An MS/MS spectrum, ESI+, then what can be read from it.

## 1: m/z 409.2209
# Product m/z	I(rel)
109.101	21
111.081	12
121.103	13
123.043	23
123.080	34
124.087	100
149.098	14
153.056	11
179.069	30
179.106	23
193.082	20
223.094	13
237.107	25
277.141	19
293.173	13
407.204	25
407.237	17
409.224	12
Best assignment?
Tentative composition C20H34NaO7+. This spectrum alone may not be enough to confirm it. Confidence 0.68. tR 11.6 min.
Peak assignments: 109.101: C8H13+; 111.081: C7H11O+; 121.103: C9H13+; 149.098: C10H13O+; 153.056: C8H9O3+; 193.082: C9H14NaO3+; 223.094: C10H16NaO4+; 277.141: C14H22NaO4+; 409.224: C20H34NaO7+ precursor

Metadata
Organism: Homo sapiens
Instrument: maXis
Run details: material: feces (swab extract); method: C18 RP-UHPLC, positive ESI, Bruker maXis Impact HD; extract: 90% ethanol, resuspended in 50% methanol
Title: feeding study
Accession: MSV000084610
